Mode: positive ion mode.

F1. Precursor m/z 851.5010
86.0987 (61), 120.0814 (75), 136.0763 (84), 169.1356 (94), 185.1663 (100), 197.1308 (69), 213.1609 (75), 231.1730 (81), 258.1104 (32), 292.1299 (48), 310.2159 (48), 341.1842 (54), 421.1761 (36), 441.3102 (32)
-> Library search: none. No formula scored well. Fragments with one fitting formula: 136.0763 C8H10NO+, 120.0814 C8H10N+. Elutes at 312 s.

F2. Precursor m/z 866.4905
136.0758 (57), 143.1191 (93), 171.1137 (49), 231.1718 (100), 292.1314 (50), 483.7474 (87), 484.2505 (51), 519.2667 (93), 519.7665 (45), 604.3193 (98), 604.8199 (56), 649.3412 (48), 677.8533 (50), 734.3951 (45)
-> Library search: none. No formula scored well. Fragments with one fitting formula: 136.0758 C8H10NO+. Elutes at 320 s.

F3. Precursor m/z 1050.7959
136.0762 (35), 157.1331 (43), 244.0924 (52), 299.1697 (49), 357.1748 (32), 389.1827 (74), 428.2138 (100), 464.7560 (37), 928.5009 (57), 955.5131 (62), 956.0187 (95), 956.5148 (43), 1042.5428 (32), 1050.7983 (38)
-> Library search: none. No formula scored well. Fragments with one fitting formula: 136.0762 C8H10NO+. Elutes at 291 s.

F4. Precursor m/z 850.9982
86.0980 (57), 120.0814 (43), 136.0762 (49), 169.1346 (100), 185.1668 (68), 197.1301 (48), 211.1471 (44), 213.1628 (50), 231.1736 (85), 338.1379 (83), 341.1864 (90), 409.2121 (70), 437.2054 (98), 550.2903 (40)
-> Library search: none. No formula scored well. Fragments with one fitting formula: 136.0762 C8H10NO+, 120.0814 C8H10N+. Elutes at 309 s.

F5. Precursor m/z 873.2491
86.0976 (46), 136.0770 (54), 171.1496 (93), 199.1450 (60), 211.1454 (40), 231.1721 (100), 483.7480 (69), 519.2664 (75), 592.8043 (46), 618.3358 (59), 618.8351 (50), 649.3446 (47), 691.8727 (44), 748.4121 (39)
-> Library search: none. No formula scored well. Fragments with one fitting formula: 171.1496 C9H19N2O+. Elutes at 321 s.

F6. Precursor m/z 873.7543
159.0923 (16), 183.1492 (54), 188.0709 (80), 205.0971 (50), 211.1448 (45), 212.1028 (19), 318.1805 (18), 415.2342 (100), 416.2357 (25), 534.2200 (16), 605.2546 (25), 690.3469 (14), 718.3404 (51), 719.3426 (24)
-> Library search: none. No formula scored well. Fragments with one fitting formula: 159.0923 C10H11N2+. Elutes at 280 s.

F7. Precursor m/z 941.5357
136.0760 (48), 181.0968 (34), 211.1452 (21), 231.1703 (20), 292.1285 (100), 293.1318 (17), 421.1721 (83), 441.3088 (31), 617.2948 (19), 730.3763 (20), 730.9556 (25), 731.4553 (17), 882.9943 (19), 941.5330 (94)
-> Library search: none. No formula scored well. Fragments with one fitting formula: 136.0760 C8H10NO+. Elutes at 295 s.

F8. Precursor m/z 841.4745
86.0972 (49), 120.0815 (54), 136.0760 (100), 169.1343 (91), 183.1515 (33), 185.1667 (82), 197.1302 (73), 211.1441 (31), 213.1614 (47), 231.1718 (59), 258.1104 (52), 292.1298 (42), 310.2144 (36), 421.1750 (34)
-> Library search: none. No formula scored well. Fragments with one fitting formula: 169.1343 C9H17N2O+, 136.0760 C8H10NO+, 120.0815 C8H10N+. Elutes at 317 s.

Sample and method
Source given for the study: food metagenome
Instrument: maXis
Run details: material: Infant_formula_NFS; extract: ethanol; method: C18 RP-UHPLC, positive mode, maXis Impact
Study: GFOP - Food - Plate8 normalLQ
